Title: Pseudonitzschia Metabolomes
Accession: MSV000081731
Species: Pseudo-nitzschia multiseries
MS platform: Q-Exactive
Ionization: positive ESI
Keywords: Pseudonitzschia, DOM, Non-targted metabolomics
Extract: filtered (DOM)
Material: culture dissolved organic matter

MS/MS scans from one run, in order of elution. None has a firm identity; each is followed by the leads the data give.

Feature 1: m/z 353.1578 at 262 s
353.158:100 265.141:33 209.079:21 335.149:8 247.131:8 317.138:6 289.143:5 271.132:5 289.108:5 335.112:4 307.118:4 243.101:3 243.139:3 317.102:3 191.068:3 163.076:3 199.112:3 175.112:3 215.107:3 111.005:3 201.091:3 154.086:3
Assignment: Best ion formula, uncertain: C16H26NaO7+. Another ion of the same compound would help confirm this. (p = 0.65).
Peak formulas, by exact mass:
m/z 111.005 C3H4NaO3+
m/z 163.076 C10H11O2+
m/z 175.112 C12H15O+
m/z 191.068 C9H12NaO3+
m/z 199.112 C14H15O+
m/z 201.091 C13H13O2+
m/z 209.079 C9H14NaO4+
m/z 215.107 C14H15O2+
m/z 243.101 C15H15O3+
m/z 247.131 C13H20NaO3+
m/z 265.141 C13H22NaO4+ (C3H4O3 lost)
m/z 353.158 precursor

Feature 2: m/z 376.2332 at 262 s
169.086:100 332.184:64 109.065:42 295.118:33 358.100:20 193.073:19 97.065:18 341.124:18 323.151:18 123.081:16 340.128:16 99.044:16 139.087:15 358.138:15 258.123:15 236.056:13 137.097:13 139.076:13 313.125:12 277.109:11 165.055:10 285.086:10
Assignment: Best ion formula, uncertain: C18H34NO7+. (p = 0.59).
Peak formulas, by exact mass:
m/z 97.065 C6H9O+
m/z 99.044 C5H7O2+
m/z 109.065 C7H9O+
m/z 123.081 C8H11O+
m/z 137.097 C9H13O+
m/z 139.076 C8H11O2+
m/z 165.055 C9H9O3+
m/z 169.086 C9H13O3+
m/z 193.073 C10H11NO3+•

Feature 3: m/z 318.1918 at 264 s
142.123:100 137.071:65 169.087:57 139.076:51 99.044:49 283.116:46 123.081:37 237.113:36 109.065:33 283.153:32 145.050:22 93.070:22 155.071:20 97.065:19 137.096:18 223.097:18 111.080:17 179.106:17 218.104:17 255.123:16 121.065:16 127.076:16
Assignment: Ion formula C15H28NO6+; adduct and structure open. A better scan would help confirm this. (p = 0.96).
Peak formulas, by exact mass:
m/z 93.070 C7H9+
m/z 97.065 C6H9O+
m/z 99.044 C5H7O2+
m/z 109.065 C7H9O+
m/z 111.080 C7H11O+
m/z 121.065 C8H9O+
m/z 123.081 C8H11O+
m/z 127.076 C7H11O2+
m/z 137.096 C9H13O+
m/z 139.076 C8H11O2+
m/z 145.050 C6H9O4+
m/z 155.071 C8H11O3+
m/z 169.087 C9H13O3+
m/z 223.097 C12H15O4+ (C3H13NO2 lost)
m/z 237.113 C13H17O4+ (C2H11NO2 lost)
m/z 255.123 C13H19O5+ (C2H9NO lost)
m/z 283.153 C15H23O5+ (H2O + NH3 lost)

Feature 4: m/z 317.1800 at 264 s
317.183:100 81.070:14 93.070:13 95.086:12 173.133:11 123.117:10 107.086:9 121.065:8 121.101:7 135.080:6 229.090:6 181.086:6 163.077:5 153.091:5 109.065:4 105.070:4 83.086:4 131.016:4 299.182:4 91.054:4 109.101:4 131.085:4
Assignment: By mass alone: 173.133 C13H17+, 153.091 C9H13O2+, 123.117 C9H15+, 121.101 C9H13+, 109.101 C8H13+, 109.065 C7H9O+, 107.086 C8H11+, 105.070 C8H9+, 95.086 C7H11+, 93.070 C7H9+, 91.054 C7H7+, 83.086 C6H11+, 81.070 C6H9+. Possible markers: 91.054 (benzyl or tropylium).

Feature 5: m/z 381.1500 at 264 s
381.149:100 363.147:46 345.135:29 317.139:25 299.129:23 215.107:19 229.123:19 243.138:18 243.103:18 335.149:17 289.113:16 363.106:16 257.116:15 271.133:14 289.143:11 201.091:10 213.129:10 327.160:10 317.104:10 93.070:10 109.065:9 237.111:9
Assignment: Reads as calcium adduct ion (CaC14H31NO6S+). (p = 0.53)

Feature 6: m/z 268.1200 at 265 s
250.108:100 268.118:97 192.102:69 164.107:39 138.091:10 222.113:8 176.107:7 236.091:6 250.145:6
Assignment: Best ion formula, uncertain: C13H18NO5+. (p = 0.79).
Peak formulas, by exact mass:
m/z 138.091 C8H12NO+
m/z 164.107 C10H14NO+
m/z 176.107 C11H14NO+ (C2H4O4 lost)
m/z 192.102 C11H14NO2+ (C2H4O3 lost)
m/z 222.113 C12H16NO3+ (CH2O2 lost)
m/z 236.091 C12H14NO4+ (CH4O lost)
m/z 250.108 C13H16NO4+ (H2O lost)
m/z 268.118 precursor

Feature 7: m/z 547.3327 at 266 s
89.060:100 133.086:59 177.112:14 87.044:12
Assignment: Likely dodecaethylene glycol, OCCOCCOCCOCCOCCOCCOCCOCCOCCOCCOCCOCCO (C24H50O13, [M+H]+). Class: Organooxygen compounds. (p = 0.84).
Chance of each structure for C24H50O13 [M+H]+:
0.84 dodecaethylene glycol, OCCOCCOCCOCCOCCOCCOCCOCCOCCOCCOCCOCCO
0.16 something else
Peak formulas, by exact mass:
m/z 87.044 C4H7O2+
m/z 89.060 C4H9O2+
m/z 133.086 C6H13O3+
m/z 177.112 C8H17O4+

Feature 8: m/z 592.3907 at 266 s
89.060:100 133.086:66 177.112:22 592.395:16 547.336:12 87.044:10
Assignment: [M+NH4]+ of C26H54O13; a weak lead is OCCOCCOCCOCCOCCOCCCCOCCOCCOCCOCCOCCOCCO or something close to it. Class: Organooxygen compounds. (p = 0.50).
Chance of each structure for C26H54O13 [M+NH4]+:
0.30 CCOCCOCCOCCOCCOCCOCCOCCOCCOCCOCCOCCOCCO
0.05 OCCOCCOCCOCCOCCOCCCCOCCOCCOCCOCCOCCOCCO
0.65 something else
Peak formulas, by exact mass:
m/z 87.044 C4H7O2+
m/z 89.060 C4H9O2+
m/z 133.086 C6H13O3+
m/z 177.112 C8H17O4+
m/z 592.395 precursor

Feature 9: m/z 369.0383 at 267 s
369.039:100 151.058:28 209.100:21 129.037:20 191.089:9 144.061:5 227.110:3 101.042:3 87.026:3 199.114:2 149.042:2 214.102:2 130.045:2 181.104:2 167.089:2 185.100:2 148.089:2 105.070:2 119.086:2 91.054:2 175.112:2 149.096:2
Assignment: By mass alone: 149.096 C10H13O+, 119.086 C9H11+, 105.070 C8H9+, 91.054 C7H7+. Formula candidates: C16H18O4PS2+ 0.31; C17H18ClO3S2+ 0.24.

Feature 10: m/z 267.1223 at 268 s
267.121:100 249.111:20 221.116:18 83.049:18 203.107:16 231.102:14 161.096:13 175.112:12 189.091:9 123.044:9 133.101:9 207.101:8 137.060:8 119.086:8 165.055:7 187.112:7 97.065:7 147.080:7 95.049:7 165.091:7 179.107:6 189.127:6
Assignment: Losses from the precursor: H2O to 249.111, 2 H2O to 231.102, CH2O2 to 221.116, CH2O2 + H2O to 203.107. By mass alone: 137.060 C8H9O2+, 133.101 C10H13+, 123.044 C7H7O2+, 119.086 C9H11+, 97.065 C6H9O+, 95.049 C6H7O+, 83.049 C5H7O+.

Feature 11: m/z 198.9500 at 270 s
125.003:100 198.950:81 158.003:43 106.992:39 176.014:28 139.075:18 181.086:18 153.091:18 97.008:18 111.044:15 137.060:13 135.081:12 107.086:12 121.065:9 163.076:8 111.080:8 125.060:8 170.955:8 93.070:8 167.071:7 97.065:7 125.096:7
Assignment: Unknown.

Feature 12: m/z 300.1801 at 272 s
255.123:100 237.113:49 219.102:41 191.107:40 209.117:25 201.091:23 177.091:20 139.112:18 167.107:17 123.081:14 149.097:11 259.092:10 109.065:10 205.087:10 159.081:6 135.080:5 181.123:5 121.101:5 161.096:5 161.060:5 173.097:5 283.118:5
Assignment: Best ion formula, uncertain: C15H26NO5+. Another ion of the same compound would help confirm this. (p = 0.72).
Peak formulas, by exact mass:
m/z 109.065 C7H9O+
m/z 121.101 C9H13+
m/z 123.081 C8H11O+
m/z 135.080 C9H11O+
m/z 139.112 C9H15O+
m/z 149.097 C10H13O+
m/z 159.081 C11H11O+
m/z 161.060 C10H9O2+
m/z 161.096 C11H13O+
m/z 167.107 C10H15O2+
m/z 173.097 C12H13O+
m/z 181.123 C11H17O2+
m/z 191.107 C12H15O2+
m/z 201.091 C13H13O2+ (C2H13NO3 lost)
m/z 205.087 C12H13O3+ (C3H13NO2 lost)
m/z 209.117 C12H17O3+ (C3H9NO2 lost)
m/z 219.102 C13H15O3+ (C2H11NO2 lost)
m/z 237.113 C13H17O4+ (C2H9NO lost)
m/z 255.123 C13H19O5+ (C2H7N lost)

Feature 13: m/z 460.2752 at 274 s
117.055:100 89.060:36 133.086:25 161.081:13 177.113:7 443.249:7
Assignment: Likely COC(=O)COCCOCCOCCOCCOCCOCCOCCOCCO (C19H38O11, [M+NH4]+). Class: Carboxylic acids and derivatives. (p = 0.74).
Chance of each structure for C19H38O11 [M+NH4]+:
0.74 COC(=O)COCCOCCOCCOCCOCCOCCOCCOCCO
0.05 O=C(O)CCOCCOCCOCCOCCOCCOCCOCCOCCO
0.21 something else
Peak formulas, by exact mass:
m/z 89.060 C4H9O2+
m/z 117.055 C5H9O3+
m/z 133.086 C6H13O3+
m/z 161.081 C7H13O4+
m/z 177.113 C8H17O4+
m/z 443.249 C19H39O11+ (NH3 lost)

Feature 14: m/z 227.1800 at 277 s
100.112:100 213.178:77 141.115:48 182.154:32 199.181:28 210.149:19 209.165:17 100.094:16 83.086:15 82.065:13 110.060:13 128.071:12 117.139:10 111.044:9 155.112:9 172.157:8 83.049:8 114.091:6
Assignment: By mass alone: 83.086 C6H11+.

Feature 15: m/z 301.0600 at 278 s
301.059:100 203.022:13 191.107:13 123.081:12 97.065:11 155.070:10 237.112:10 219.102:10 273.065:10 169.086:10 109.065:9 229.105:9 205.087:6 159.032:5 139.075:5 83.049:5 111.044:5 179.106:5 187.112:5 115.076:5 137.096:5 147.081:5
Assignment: Likely metal adduct ion. A better scan would help confirm this. (p = 0.74)

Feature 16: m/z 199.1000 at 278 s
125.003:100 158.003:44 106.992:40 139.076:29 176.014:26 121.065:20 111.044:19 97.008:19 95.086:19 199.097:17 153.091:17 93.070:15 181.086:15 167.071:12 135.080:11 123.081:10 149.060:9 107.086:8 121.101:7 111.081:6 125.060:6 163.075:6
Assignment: By mass alone: 121.101 C9H13+, 107.086 C8H11+, 95.086 C7H11+, 93.070 C7H9+.

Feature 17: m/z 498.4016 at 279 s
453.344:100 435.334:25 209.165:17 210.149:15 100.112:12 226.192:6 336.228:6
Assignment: Best ion formula, uncertain: C25H56NO8+. The call may need more than this one scan. (p = 0.54).
Chance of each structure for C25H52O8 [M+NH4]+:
0.29 CCCCCCCCCCCOCCOCCOCCOCCOCCOCCOCCO
0.71 something else
Peak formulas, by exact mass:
m/z 210.149 C12H20NO2+
m/z 435.334 C23H47O7+ (C2H9NO lost)
m/z 453.344 C23H49O8+ (C2H7N lost)

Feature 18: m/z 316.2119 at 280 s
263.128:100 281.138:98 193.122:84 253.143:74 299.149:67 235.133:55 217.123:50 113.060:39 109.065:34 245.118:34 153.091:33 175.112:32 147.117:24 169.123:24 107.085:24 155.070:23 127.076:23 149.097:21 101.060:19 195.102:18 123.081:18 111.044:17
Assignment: Best ion formula, uncertain: C16H30NO5+. Another ion of the same compound would help confirm this. (p = 0.64).
Peak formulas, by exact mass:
m/z 101.060 C5H9O2+
m/z 107.085 C8H11+
m/z 109.065 C7H9O+
m/z 111.044 C6H7O2+
m/z 113.060 C6H9O2+
m/z 123.081 C8H11O+
m/z 127.076 C7H11O2+
m/z 147.117 C11H15+
m/z 149.097 C10H13O+
m/z 153.091 C9H13O2+
m/z 155.070 C8H11O3+
m/z 169.123 C10H17O2+
m/z 217.123 C14H17O2+ (C2H13NO3 lost)
m/z 235.133 C14H19O3+ (C2H11NO2 lost)
m/z 253.143 C14H21O4+ (C2H9NO lost)

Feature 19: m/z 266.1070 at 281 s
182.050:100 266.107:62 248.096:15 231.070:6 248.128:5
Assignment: Likely CSc1nc(NCC=C(C)CO)c2[nH]cnc2n1 (C11H15N5OS, [M+H]+). Class: Imidazopyrimidines. (p = 0.80).
Chance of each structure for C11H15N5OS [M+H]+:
0.80 CSc1nc(NCC=C(C)CO)c2[nH]cnc2n1
0.20 something else
Peak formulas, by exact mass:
m/z 182.050 C6H8N5S+ (C5H8O lost)
m/z 231.070 C11H11N4S+ (H2O + NH3 lost)
m/z 248.096 C11H14N5S+ (H2O lost)
m/z 266.107 precursor

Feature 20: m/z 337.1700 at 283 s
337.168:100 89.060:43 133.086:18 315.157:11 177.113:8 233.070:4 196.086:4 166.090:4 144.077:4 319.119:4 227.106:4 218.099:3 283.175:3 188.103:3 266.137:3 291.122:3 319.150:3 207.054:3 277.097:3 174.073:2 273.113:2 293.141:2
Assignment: By mass alone: 144.077 C5H10N3O2+, 133.086 C6H13O3+, 89.060 C4H9O2+. Possible markers: 133.086 (polyethylene glycol unit), 89.060 (polyethylene glycol unit).

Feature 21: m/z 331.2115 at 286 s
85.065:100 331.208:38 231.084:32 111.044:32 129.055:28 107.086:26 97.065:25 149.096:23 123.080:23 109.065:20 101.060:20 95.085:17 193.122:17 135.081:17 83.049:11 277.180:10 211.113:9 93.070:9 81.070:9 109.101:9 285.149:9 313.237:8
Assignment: Best ion formula, uncertain: C17H31O6+. (p = 0.65).
Peak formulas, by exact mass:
m/z 81.070 C6H9+
m/z 83.049 C5H7O+
m/z 85.065 C5H9O+
m/z 93.070 C7H9+
m/z 95.085 C7H11+
m/z 97.065 C6H9O+
m/z 101.060 C5H9O2+
m/z 107.086 C8H11+
m/z 109.065 C7H9O+
m/z 109.101 C8H13+
m/z 111.044 C6H7O2+
m/z 123.080 C8H11O+
m/z 129.055 C6H9O3+
m/z 135.081 C9H11O+
m/z 149.096 C10H13O+
m/z 277.180 C17H25O3+ (3 H2O lost)

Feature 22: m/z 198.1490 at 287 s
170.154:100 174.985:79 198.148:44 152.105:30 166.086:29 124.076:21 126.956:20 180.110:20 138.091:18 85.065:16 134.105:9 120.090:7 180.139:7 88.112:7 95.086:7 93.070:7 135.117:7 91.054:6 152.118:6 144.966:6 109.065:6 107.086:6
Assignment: Ion formula C11H20NO2+; adduct and structure open.
